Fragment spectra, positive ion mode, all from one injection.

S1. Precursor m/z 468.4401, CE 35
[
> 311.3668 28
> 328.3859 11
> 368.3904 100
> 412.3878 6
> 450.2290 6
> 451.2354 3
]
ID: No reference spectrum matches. Candidate ion formulas, none certain: C29H58NO3+ (score 0.84, explains 53%). If right, neutral C29H57NO3, [M+H]+. If C29H58NO3+: assigned ions: 368.3904 C24H50NO+, 311.3668 C22H47+. Eluted at 5136 s.

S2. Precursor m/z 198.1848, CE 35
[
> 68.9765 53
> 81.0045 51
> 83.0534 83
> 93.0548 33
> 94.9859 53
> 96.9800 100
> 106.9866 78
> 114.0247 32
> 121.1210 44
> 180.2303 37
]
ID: Best ion formula, uncertain: C12H24NO+. Some main peaks are unassigned, so the spectrum may be mixed. The spectrum may be mixed. Eluted at 5141 s.

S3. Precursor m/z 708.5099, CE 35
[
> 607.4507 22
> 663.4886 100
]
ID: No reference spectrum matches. Candidate ion formulas, none certain: C46H66N3O3+ (score 0.22, explains 73%). Neutral losses: CH3NO to 663.4886. Eluted at 5142 s.

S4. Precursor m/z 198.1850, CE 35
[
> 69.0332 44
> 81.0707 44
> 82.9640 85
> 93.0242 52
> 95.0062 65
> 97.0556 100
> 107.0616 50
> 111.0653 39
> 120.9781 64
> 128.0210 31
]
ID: Best ion formula, uncertain: C12H24NO+. Some main peaks are unassigned, so the spectrum may be mixed. The spectrum may be mixed. Eluted at 5164 s.

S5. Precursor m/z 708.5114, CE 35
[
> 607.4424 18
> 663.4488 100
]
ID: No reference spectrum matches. Candidate ion formulas, none certain: C37H76NO7P2+ (score 0.09, explains 71%). Eluted at 5165 s.

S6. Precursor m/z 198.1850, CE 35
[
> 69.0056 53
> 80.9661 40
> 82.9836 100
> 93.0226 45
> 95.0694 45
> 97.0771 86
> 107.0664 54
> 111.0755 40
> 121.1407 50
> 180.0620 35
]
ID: Best ion formula, uncertain: C12H24NO+. Some main peaks are unassigned, so the spectrum may be mixed. Eluted at 5166 s.

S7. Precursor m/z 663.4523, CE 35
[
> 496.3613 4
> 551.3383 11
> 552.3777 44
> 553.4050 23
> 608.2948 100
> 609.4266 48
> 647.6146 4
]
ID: The ion is C42H64O4P+. A better scan would help confirm this. Eluted at 5166 s.

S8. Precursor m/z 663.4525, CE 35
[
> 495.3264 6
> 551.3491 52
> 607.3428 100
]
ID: The ion is C42H64O4P+. A better scan would help confirm this. Some main peaks are unassigned, so the spectrum may be mixed. Eluted at 5169 s.

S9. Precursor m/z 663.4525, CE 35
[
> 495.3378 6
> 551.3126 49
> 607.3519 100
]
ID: The ion is C42H64O4P+. A better scan would help confirm this. Some main peaks are unassigned, so the spectrum may be mixed. Eluted at 5171 s.

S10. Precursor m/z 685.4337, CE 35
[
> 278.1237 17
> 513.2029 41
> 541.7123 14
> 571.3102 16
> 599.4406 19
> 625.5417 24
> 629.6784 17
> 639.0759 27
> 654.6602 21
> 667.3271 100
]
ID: Best ion formula, uncertain: C42H63NaO4P+. Another ion of the same compound would help confirm this. Some main peaks are unassigned, so the spectrum may be mixed. Eluted at 5172 s.

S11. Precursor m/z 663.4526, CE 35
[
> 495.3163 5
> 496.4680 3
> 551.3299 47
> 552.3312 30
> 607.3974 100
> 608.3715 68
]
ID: The ion is C42H64O4P+. Some main peaks are unassigned, so the spectrum may be mixed. Eluted at 5176 s.

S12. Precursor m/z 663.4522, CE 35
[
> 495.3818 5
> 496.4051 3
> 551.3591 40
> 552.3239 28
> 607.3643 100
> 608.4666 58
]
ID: The ion is C42H64O4P+. A better scan would help confirm this. Some main peaks are unassigned, so the spectrum may be mixed. Eluted at 5178 s.

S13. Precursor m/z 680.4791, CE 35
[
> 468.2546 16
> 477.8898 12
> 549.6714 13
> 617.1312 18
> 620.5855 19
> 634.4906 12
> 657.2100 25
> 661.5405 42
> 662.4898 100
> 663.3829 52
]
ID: The ion is C42H67NO4P+. Another ion of the same compound would help confirm this. Some main peaks are unassigned, so the spectrum may be mixed. Eluted at 5180 s.

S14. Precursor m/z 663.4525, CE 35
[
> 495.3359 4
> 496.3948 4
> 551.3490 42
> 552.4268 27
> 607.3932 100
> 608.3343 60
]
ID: The ion is C42H64O4P+. A better scan would help confirm this. Eluted at 5180 s.

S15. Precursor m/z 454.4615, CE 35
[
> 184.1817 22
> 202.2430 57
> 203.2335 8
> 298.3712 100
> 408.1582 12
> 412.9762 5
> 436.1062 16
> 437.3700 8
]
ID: Best ion formula, uncertain: C29H60NO2+. Some main peaks are unassigned, so the spectrum may be mixed. Eluted at 5181 s.

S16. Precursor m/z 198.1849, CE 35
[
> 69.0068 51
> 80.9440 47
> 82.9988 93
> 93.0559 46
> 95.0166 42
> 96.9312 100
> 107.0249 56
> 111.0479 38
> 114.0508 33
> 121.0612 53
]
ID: Best ion formula, uncertain: C12H24NO+. Some main peaks are unassigned, so the spectrum may be mixed. Eluted at 5190 s.

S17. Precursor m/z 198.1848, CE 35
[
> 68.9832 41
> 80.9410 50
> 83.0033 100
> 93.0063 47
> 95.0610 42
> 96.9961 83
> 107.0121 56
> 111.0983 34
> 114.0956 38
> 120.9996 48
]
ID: Best ion formula, uncertain: C12H24NO+. Some main peaks are unassigned, so the spectrum may be mixed. Eluted at 5192 s.

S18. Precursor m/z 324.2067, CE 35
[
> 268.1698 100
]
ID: Best ion formula, uncertain: C20H26N3O+. Estimated probability 0.66. Eluted at 5202 s.
Assigned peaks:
  268.1698 = C18H22NO+

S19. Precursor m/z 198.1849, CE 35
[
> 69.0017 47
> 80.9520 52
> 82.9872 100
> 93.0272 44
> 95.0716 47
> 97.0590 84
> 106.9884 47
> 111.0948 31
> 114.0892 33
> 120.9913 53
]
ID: Best ion formula, uncertain: C12H24NO+. Some main peaks are unassigned, so the spectrum may be mixed. The spectrum may be mixed. Eluted at 5215 s.

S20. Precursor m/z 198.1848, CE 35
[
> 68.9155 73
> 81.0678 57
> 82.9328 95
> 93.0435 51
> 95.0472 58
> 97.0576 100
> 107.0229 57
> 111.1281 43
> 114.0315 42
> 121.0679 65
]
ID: Best ion formula, uncertain: C12H24NO+. A better scan would help confirm this. Some main peaks are unassigned, so the spectrum may be mixed. The spectrum may be mixed. Eluted at 5220 s.

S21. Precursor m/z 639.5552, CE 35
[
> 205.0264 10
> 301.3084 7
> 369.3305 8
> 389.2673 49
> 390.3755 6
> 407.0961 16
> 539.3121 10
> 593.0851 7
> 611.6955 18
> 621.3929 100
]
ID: Best ion formula, uncertain: C39H75O6+. A better scan would help confirm this. Some main peaks are unassigned, so the spectrum may be mixed. Eluted at 5222 s.

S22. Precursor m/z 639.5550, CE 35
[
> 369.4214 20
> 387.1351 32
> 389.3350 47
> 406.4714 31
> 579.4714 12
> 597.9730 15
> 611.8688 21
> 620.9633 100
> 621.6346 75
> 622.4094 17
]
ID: Best ion formula, uncertain: C39H75O6+. A better scan would help confirm this. Some main peaks are unassigned, so the spectrum may be mixed. Eluted at 5226 s.

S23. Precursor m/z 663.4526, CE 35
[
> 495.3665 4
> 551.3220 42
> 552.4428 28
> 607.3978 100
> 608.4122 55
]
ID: Best ion formula, uncertain: C42H64O4P+. This spectrum alone may not be enough to confirm it. Some main peaks are unassigned, so the spectrum may be mixed. Eluted at 5229 s.

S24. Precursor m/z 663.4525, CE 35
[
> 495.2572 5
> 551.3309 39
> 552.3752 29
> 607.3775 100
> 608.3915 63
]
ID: Best ion formula, uncertain: C42H64O4P+. This spectrum alone may not be enough to confirm it. Some main peaks are unassigned, so the spectrum may be mixed. Eluted at 5232 s.

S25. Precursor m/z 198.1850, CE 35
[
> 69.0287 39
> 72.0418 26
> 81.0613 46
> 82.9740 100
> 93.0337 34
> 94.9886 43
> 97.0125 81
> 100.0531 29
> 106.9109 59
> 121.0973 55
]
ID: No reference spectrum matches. Formula: undetermined. Eluted at 5256 s.

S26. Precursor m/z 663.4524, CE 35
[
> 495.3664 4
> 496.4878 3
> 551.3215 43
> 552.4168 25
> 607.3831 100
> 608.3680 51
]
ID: Best ion formula, uncertain: C42H64O4P+. Some main peaks are unassigned, so the spectrum may be mixed. Eluted at 5281 s.

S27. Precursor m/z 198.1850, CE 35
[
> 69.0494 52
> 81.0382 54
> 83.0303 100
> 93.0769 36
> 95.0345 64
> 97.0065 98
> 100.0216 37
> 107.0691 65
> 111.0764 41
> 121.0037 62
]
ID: Best ion formula, uncertain: C12H24NO+. Some main peaks are unassigned, so the spectrum may be mixed. Eluted at 5319 s.

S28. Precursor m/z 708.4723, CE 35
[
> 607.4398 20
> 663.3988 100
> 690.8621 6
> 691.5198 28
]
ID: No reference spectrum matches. Candidate ion formulas, none certain: C36H70NO10S+ (score 0.17, explains 54%). The spectrum may be mixed. Eluted at 5333 s.

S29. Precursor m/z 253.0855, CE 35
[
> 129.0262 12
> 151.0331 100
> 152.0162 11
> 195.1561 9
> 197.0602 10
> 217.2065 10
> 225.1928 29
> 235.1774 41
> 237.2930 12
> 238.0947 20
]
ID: Best ion formula, uncertain: C16H13O3+. Another ion of the same compound would help confirm this. Some main peaks are unassigned, so the spectrum may be mixed. Eluted at 5346 s.

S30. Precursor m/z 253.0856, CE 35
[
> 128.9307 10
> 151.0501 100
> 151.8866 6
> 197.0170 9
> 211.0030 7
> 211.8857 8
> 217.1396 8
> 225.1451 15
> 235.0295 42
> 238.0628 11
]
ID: Best ion formula, uncertain: C16H13O3+. Another ion of the same compound would help confirm this. Some main peaks are unassigned, so the spectrum may be mixed. Eluted at 5351 s.

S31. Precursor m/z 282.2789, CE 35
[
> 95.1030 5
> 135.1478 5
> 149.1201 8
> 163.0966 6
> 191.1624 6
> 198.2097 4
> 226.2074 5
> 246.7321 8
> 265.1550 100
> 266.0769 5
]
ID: Best ion formula, uncertain: C18H36NO+. Some main peaks are unassigned, so the spectrum may be mixed. Eluted at 5358 s.

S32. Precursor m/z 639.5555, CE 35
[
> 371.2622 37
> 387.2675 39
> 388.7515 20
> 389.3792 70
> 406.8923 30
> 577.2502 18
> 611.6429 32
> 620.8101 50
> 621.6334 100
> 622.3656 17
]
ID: Best ion formula, uncertain: C39H75O6+. Some main peaks are unassigned, so the spectrum may be mixed. Eluted at 5366 s.

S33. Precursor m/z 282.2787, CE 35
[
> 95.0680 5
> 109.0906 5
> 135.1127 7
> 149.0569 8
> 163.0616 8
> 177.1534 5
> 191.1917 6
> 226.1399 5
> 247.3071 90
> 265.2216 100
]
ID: Best ion formula, uncertain: C18H36NO+. Some main peaks are unassigned, so the spectrum may be mixed. Eluted at 5381 s.

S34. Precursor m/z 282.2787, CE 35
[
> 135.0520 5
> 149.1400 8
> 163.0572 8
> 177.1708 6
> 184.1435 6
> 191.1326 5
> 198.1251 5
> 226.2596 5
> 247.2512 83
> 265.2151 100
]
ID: Best ion formula, uncertain: C18H36NO+. Some main peaks are unassigned, so the spectrum may be mixed. Eluted at 5386 s.

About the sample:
Acquired on: LTQ-FT (Thermo Fisher Scientific)
Sample: a blank or control run
Data set: LC-MS analysis of parsley
Accession: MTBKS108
